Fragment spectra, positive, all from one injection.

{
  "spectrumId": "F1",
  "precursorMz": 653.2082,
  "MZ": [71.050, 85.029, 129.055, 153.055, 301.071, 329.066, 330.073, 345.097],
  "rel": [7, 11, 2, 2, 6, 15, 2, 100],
  "assignment": ["C4H7O+", "C4H5O2+", "", "", "C16H13O6+", "C17H13O7+", "", "C18H17O7+"]
}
Tentatively 3',4',5'-Trimethoxytricetin 7-[rhamnosyl-(1->6)-glucoside], COc1cc(-c2cc(=O)c3c(O)cc(OC4OC(COC5OC(C)C(O)C(O)C5O)C(O)C(O)C4O)cc3o2)cc(OC)c1OC or a related isomer (C30H36O16, [M+H]+). Likely class: Flavonoids. Estimated probability 0.56. Collision energy 27.5.

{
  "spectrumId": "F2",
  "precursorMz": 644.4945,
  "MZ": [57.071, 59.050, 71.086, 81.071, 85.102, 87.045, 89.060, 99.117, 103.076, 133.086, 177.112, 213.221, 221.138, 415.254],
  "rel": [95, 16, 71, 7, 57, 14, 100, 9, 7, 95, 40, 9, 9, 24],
  "assignment": ["C4H9+", "C3H7O+", "C5H11+", "C6H9+", "C6H13+", "C4H7O2+", "C4H9O2+", "C7H15+", "C5H11O2+", "C6H13O3+", "C8H17O4+", "C14H29O+", "C10H21O5+", "C18H39O10+"]
}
Tentatively CCCCCCCCCCCCOCCOCCOCCOCCOCCOCCOCCOCCOCCOCCO or a related isomer (C32H66O11, [M+NH4]+). Likely class: Organooxygen compounds. Estimated probability 0.52. Collision energy 27.5.
Ranked candidates for C32H66O11 [M+NH4]+: CCCCCCCCCCCCOCCOCCOCCOCCOCCOCCOCCOCCOCCOCCO (0.52); not listed (0.48)

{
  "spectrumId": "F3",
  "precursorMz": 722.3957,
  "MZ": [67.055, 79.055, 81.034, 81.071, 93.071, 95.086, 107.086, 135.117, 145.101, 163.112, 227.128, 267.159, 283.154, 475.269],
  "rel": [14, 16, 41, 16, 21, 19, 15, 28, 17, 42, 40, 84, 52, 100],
  "assignment": ["C5H7+", "C6H7+", "C5H5O+", "C6H9+", "C7H9+", "C7H11+", "C8H11+", "C10H15+", "C11H13+", "C11H15O+", "C12H19O4+", "C15H23O4+", "C15H23O5+", ""]
}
Best ion formula, uncertain: C34H60NO15+. Estimated probability 0.63. Collision energy 27.5.

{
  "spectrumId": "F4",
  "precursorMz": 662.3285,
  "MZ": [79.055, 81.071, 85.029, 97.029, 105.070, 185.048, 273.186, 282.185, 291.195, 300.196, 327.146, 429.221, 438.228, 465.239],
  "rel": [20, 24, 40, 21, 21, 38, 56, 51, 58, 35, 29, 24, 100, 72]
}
Low-mass fragments fit 105.070 C8H9+, 97.029 C5H5O2+, 85.029 C4H5O2+, 81.071 C6H9+. Candidate ion formulas, none certain: C33H48N3O11+ (score 0.11, explains 84%). Collision energy 27.5.

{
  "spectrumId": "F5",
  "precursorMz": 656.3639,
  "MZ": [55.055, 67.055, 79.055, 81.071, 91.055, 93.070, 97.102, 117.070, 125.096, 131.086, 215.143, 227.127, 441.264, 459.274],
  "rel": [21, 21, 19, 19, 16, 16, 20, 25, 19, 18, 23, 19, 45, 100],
  "assignment": ["C4H7+", "C5H7+", "C6H7+", "C6H9+", "C7H7+", "C7H9+", "C7H13+", "C9H9+", "C8H13O+", "C10H11+", "C15H19O+", "C12H19O4+", "", "C27H39O6+"]
}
Ion C33H54NO12+, likely [M+NH4]+ of C33H50O12; structure open. Estimated probability 0.81. Collision energy 27.5.

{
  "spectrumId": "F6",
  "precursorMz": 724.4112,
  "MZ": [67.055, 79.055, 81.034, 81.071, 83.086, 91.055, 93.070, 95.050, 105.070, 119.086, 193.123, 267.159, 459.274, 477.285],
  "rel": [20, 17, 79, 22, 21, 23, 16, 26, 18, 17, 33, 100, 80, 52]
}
Low-mass fragments fit 119.086 C9H11+, 105.070 C8H9+, 95.050 C6H7O+, 93.070 C7H9+, 91.055 C7H7+, 83.086 C6H11+, 81.071 C6H9+, 81.034 C5H5O+, 79.055 C6H7+. Collision energy 27.5.

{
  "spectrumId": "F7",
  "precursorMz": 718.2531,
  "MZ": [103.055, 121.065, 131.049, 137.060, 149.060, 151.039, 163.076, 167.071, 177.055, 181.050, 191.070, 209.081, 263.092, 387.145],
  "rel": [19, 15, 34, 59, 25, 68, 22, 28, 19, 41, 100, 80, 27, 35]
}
Low-mass fragments fit 121.065 C8H9O+, 103.055 C8H7+. Candidate ion formulas, none certain: C29H45NNaO18+ (score 0.19, explains 97%); C31H44NO18+ (score 0.11, explains 97%). Collision energy 27.5.

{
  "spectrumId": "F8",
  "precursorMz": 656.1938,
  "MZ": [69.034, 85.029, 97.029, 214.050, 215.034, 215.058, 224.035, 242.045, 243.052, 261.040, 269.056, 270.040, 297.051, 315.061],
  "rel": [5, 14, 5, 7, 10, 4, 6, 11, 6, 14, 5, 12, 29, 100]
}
Candidate ion formulas, none certain: C27H34N3O16+ (score 0.70, explains 89%). The first would be C27H33N3O16 as [M+H]+. Assuming C27H34N3O16+: peaks explained: 315.061 C15H11N2O6+, 297.051 C15H9N2O5+, 270.040 C14H8NO5+, 269.056 C14H9N2O4+, 261.040 C13H9O6+, 242.045 C13H8NO4+, 215.034 C12H7O4+, 214.050 C12H8NO3+, 97.029 C5H5O2+, 85.029 C4H5O2+, 69.034 C4H5O+. Collision energy 27.5.

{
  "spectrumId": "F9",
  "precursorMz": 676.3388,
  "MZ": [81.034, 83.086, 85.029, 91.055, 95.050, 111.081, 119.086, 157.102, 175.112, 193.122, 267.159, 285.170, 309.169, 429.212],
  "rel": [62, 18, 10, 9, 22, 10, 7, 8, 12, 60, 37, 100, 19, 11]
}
Candidate ion formulas, none certain: C28H54NO17+ (score 0.79, explains 90%); C41H46N3O6+ (score 0.11, explains 93%). Assuming C28H54NO17+: fragment formulas: 309.169 C17H25O5+, 285.170 C15H25O5+, 267.159 C15H23O4+, 193.122 C12H17O2+, 175.112 C12H15O+, 157.102 C12H13+, 119.086 C9H11+, 111.081 C7H11O+, 95.050 C6H7O+, 91.055 C7H7+, 85.029 C4H5O2+, 83.086 C6H11+, 81.034 C5H5O+. Collision energy 27.5.

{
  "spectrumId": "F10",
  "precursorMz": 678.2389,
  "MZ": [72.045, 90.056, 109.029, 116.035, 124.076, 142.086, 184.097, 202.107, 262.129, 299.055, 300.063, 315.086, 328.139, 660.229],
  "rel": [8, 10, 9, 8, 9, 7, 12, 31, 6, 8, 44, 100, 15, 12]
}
Neutral losses: H2O to 660.229. Candidate ion formulas, none certain: C32H40NO15+ (score 0.83, explains 93%). Assuming C32H40NO15+: fragments: 660.229 C32H38NO14+, 328.139 C15H22NO7+, 315.086 C17H15O6+, 299.055 C16H11O6+, 262.129 C11H20NO6+, 202.107 C9H16NO4+, 184.097 C9H14NO3+, 142.086 C7H12NO2+, 124.076 C7H10NO+, 116.035 C4H6NO3+, 109.029 C6H5O2+, 90.056 C3H8NO2+, 72.045 C3H6NO+. Collision energy 27.5.

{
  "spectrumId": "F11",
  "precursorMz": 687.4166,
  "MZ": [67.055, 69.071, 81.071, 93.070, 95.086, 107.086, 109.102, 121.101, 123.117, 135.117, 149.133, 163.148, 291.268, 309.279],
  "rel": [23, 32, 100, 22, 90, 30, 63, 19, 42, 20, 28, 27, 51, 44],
  "assignment": ["C5H7+", "C5H9+", "C6H9+", "C7H9+", "C7H11+", "C8H11+", "C8H13+", "C9H13+", "C9H15+", "C10H15+", "C11H17+", "C12H19+", "C20H35O+", "C20H37O2+"]
}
Best ion formula, uncertain: C32H63O15+. Estimated probability 0.81. Collision energy 27.5.

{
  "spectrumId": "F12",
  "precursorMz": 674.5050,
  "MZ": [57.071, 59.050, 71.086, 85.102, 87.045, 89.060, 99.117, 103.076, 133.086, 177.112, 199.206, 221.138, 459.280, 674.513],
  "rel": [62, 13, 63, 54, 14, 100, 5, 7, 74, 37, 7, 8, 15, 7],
  "assignment": ["C4H9+", "C3H7O+", "C5H11+", "C6H13+", "C4H7O2+", "C4H9O2+", "C7H15+", "C5H11O2+", "C6H13O3+", "C8H17O4+", "C13H27O+", "C10H21O5+", "C20H43O11+", "C33H72NO12+ (precursor)"]
}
Tentatively CCCCCCCCCCCOCCOCCOCCOCCOCCOCCOCCOCCOCCOCCOCCO or a related isomer (C33H68O12, [M+NH4]+). Likely class: Organooxygen compounds. Estimated probability 0.64. Collision energy 27.5.
Ranked candidates for C33H68O12 [M+NH4]+: CCCCCCCCCCCOCCOCCOCCOCCOCCOCCOCCOCCOCCOCCOCCO (0.64); not listed (0.36)

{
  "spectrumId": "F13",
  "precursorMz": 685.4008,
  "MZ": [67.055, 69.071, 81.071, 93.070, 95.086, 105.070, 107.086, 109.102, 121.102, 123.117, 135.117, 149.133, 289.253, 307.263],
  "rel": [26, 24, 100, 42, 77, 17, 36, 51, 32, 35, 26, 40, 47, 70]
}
Candidate ion formulas, none certain: C32H61O15+ (score 0.74, explains 88%). The first would be C32H60O15 as [M+H]+. Assuming C32H61O15+: fragment formulas: 307.263 C20H35O2+, 289.253 C20H33O+, 149.133 C11H17+, 135.117 C10H15+, 123.117 C9H15+, 121.102 C9H13+, 109.102 C8H13+, 107.086 C8H11+, 105.070 C8H9+, 95.086 C7H11+, 93.070 C7H9+, 81.071 C6H9+, 69.071 C5H9+, 67.055 C5H7+. Collision energy 27.5.

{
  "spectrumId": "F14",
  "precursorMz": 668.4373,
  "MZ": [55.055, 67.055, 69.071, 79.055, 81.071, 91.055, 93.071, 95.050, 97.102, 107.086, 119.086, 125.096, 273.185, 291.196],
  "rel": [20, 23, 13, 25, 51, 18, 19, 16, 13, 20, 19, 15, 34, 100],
  "assignment": ["C4H7+", "C5H7+", "C5H9+", "C6H7+", "C6H9+", "C7H7+", "C7H9+", "C6H7O+", "C7H13+", "C8H11+", "C9H11+", "C8H13O+", "C18H25O2+", "C18H27O3+"]
}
Ion C36H62NO10+, likely [M+NH4]+ of C36H58O10; structure open. Estimated probability 0.79. Collision energy 27.5.

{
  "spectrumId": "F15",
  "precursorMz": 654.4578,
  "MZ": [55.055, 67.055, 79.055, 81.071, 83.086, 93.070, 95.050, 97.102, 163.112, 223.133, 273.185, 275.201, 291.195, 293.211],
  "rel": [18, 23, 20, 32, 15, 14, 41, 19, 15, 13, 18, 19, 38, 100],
  "assignment": ["C4H7+", "C5H7+", "C6H7+", "C6H9+", "C6H11+", "C7H9+", "C6H7O+", "C7H13+", "C11H15O+", "C13H19O3+", "C18H25O2+", "C18H27O2+", "C18H27O3+", "C18H29O3+"]
}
Ion C36H64NO9+, likely [M+NH4]+ of C36H60O9; structure open. Estimated probability 0.85. Collision energy 27.5.

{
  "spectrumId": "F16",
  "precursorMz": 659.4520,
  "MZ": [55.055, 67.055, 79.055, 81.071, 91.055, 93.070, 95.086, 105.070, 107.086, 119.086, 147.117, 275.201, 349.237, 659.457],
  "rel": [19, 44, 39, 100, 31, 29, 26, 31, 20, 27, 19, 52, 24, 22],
  "assignment": ["C4H7+", "C5H7+", "C6H7+", "C6H9+", "C7H7+", "C7H9+", "C7H11+", "C8H9+", "C8H11+", "C9H11+", "C11H15+", "C18H27O2+", "C21H33O4+", "C39H63O8+ (precursor)"]
}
Best ion formula, uncertain: C39H63O8+. Estimated probability 0.59. Collision energy 27.5.

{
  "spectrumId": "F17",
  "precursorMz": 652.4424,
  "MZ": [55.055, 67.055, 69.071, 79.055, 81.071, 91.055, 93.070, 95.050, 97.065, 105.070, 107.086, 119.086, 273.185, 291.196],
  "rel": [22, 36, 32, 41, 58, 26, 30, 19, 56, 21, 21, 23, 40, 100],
  "assignment": ["C4H7+", "C5H7+", "C5H9+", "C6H7+", "C6H9+", "C7H7+", "C7H9+", "C6H7O+", "C6H9O+", "C8H9+", "C8H11+", "C9H11+", "C18H25O2+", "C18H27O3+"]
}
Ion C36H62NO9+, likely [M+NH4]+ of C36H58O9; structure open. Estimated probability 0.81. Collision energy 27.5.

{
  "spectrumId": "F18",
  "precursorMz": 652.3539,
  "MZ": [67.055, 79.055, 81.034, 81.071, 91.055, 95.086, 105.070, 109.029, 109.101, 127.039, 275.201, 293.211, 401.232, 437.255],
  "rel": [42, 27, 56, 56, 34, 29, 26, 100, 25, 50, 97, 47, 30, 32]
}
Low-mass fragments fit 127.039 C6H7O3+, 109.101 C8H13+, 109.029 C6H5O2+, 105.070 C8H9+, 95.086 C7H11+, 91.055 C7H7+, 81.071 C6H9+, 81.034 C5H5O+, 79.055 C6H7+. Collision energy 27.5.

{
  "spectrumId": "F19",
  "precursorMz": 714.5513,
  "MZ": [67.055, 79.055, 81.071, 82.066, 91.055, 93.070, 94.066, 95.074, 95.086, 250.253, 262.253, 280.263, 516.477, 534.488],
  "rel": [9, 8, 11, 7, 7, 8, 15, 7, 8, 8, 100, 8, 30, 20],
  "assignment": ["C5H7+", "C6H7+", "C6H9+", "C5H8N+", "C7H7+", "C7H9+", "C6H8N+", "", "C7H11+", "C17H32N+", "C18H32N+", "C18H34NO+", "C34H62NO2+", "C34H64NO3+"]
}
A weak lead: HexCer 34:2;O3, C40H75NO9, [M+H]+. Estimated probability 0.61. Collision energy 27.5.

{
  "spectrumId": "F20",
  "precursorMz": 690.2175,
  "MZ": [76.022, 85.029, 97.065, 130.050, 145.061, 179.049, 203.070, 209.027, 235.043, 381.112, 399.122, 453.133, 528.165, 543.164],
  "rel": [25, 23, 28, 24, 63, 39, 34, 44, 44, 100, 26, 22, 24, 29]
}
Neutral losses: C6H10O5 to 528.165. Low-mass fragments fit 145.061 C5H9N2O3+, 130.050 C5H8NO3+, 97.065 C6H9O+, 85.029 C4H5O2+. Collision energy 27.5.

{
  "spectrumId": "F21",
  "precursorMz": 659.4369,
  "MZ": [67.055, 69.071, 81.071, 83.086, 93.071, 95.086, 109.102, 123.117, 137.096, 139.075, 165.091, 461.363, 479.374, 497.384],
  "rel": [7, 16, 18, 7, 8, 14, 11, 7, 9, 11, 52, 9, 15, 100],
  "assignment": ["C5H7+", "C5H9+", "C6H9+", "C6H11+", "C7H9+", "C7H11+", "C8H13+", "C9H15+", "C9H13O+", "C8H11O2+", "C10H13O2+", "C29H49O4+", "C29H51O5+", "C29H53O6+"]
}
Best ion formula, uncertain: C35H63O11+. Estimated probability 0.54. Collision energy 27.5.

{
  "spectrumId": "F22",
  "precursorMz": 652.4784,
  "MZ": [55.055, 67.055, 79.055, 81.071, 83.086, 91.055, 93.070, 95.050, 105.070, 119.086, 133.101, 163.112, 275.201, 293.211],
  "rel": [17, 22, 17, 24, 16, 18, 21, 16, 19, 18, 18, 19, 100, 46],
  "assignment": ["C4H7+", "C5H7+", "C6H7+", "C6H9+", "C6H11+", "C7H7+", "C7H9+", "C6H7O+", "C8H9+", "C9H11+", "C10H13+", "C11H15O+", "C18H27O2+", "C18H29O3+"]
}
Best ion formula, uncertain: C37H66NO8+. Estimated probability 0.76. Collision energy 27.5.

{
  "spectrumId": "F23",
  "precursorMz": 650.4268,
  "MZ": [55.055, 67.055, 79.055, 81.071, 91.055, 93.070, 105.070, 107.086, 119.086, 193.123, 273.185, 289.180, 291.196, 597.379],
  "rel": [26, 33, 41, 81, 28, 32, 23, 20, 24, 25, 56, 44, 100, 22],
  "assignment": ["C4H7+", "C5H7+", "C6H7+", "C6H9+", "C7H7+", "C7H9+", "C8H9+", "C8H11+", "C9H11+", "C12H17O2+", "C18H25O2+", "C18H25O3+", "C18H27O3+", "C36H53O7+ (loss of 2 H2O + NH3)"]
}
Ion C36H60NO9+, likely [M+NH4]+ of C36H56O9; structure open. Estimated probability 0.85. Collision energy 27.5.

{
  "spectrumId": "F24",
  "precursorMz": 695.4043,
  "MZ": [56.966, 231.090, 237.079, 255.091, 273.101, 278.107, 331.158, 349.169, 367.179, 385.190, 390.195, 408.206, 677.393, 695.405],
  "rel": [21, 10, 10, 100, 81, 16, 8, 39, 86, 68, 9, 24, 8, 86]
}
Candidate ion formulas, none certain: C36H60N2O9P+ (score 0.21, explains 92%). Collision energy 27.5.

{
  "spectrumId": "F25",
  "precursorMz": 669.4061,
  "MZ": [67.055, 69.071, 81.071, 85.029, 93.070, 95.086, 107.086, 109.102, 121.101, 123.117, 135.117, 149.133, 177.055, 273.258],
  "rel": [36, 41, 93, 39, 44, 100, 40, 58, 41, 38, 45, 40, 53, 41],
  "assignment": ["C5H7+", "C5H9+", "C6H9+", "C4H5O2+", "C7H9+", "C7H11+", "C8H11+", "C8H13+", "C9H13+", "C9H15+", "C10H15+", "C11H17+", "C10H9O3+", "C20H33+"]
}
Ion C32H61O14+, likely [M+H]+ of C32H60O14; structure open. Likely class: Fatty Acyls. Estimated probability 0.88. Collision energy 27.5.

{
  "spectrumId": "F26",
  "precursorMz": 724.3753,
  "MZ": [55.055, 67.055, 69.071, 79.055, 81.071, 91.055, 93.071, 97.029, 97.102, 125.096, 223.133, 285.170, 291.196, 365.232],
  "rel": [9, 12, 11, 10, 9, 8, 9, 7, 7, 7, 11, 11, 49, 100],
  "assignment": ["C4H7+", "C5H7+", "C5H9+", "C6H7+", "C6H9+", "C7H7+", "C7H9+", "C5H5O2+", "C7H13+", "C8H13O+", "C13H19O3+", "C15H25O5+", "C18H27O3+", "C21H33O5+"]
}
Ion C33H58NO16+, likely [M+NH4]+ of C33H54O16; structure open. Estimated probability 0.77. Collision energy 27.5.

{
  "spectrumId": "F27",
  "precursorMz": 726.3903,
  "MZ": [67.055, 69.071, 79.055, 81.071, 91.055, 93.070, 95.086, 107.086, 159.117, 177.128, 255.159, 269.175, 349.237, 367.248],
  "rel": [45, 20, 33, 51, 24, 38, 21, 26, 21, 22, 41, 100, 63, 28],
  "assignment": ["C5H7+", "C5H9+", "C6H7+", "C6H9+", "C7H7+", "C7H9+", "C7H11+", "C8H11+", "C12H15+", "C12H17O+", "C14H23O4+", "C15H25O4+", "C21H33O4+", "C21H35O5+"]
}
Best ion formula, uncertain: C33H60NO16+. Estimated probability 0.59. Collision energy 27.5.

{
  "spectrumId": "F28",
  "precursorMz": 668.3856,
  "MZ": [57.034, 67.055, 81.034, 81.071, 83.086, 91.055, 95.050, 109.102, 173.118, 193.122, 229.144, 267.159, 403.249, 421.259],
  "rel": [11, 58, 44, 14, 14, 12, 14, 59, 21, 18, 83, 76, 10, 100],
  "assignment": ["C3H5O+", "C5H7+", "C5H5O+", "C6H9+", "C6H11+", "C7H7+", "C6H7O+", "C8H13+", "C9H17O3+", "C12H17O2+", "C12H21O4+", "C15H23O4+", "", ""]
}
Ion C31H58NO14+, likely [M+NH4]+ of C31H54O14; structure open. Estimated probability 0.76. Collision energy 27.5.

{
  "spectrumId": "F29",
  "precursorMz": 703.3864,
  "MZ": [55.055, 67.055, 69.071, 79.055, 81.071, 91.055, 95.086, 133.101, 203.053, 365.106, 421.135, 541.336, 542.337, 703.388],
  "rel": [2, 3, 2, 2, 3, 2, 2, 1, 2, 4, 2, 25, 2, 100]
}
Neutral losses: C6H10O5 to 541.336. Low-mass fragments fit 133.101 C10H13+, 95.086 C7H11+, 91.055 C7H7+, 81.071 C6H9+, 69.071 C5H9+. Collision energy 27.5.

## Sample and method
Source given for the study: Macadamia ternifolia
Instrument: Q Exactive
Study: Reference metabolome of Macadamia ternifolia, several tissues, redundant spectra removed
